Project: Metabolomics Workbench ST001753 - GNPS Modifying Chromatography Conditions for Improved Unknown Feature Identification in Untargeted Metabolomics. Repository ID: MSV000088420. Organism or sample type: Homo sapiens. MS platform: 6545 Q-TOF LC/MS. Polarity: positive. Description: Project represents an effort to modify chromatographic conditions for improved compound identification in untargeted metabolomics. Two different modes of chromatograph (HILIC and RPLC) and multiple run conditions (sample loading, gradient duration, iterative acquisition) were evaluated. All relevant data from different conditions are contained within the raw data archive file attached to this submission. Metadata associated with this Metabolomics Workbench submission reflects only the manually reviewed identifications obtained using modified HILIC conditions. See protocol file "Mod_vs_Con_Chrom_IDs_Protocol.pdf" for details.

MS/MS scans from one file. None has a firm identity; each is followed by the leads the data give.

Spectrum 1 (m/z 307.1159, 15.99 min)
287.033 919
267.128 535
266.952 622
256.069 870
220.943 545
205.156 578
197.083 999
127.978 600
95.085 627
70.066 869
By mass alone: 95.085 C7H11+, 70.066 C4H8N+. Possible markers: 70.066 (proline immonium). No formula scored well. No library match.

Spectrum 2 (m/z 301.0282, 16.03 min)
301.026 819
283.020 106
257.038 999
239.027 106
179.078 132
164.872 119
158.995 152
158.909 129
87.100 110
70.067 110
Neutral losses: CO2 to 257.038. No formula scored well. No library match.

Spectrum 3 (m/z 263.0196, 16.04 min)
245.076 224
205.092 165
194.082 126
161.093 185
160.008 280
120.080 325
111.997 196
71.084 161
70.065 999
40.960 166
No formula scored well. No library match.

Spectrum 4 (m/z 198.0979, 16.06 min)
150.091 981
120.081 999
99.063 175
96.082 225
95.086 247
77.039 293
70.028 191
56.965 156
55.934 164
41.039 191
No formula scored well. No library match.

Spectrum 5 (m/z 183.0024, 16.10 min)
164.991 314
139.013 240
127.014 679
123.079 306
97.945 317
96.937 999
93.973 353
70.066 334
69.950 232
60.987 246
Neutral losses: H2O to 164.991, CO2 to 139.013. By mass alone: 139.013 C5H3N2O3+. No formula scored well. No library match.

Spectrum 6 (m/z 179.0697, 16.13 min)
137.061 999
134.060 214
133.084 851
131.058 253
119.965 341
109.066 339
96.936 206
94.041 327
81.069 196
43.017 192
Best ion formula, uncertain: C10H11O3+. Much of the strong signal is not assigned to this ion.

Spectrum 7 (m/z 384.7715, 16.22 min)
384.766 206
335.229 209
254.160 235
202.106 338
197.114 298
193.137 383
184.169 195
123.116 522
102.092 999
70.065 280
By mass alone: 70.065 C4H8N+. Possible markers: 70.065 (proline immonium). No formula scored well. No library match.

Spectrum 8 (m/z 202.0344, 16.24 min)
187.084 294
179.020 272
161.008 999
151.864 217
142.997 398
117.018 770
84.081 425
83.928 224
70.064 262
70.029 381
Best ion formula, uncertain: C7H8NO6+.
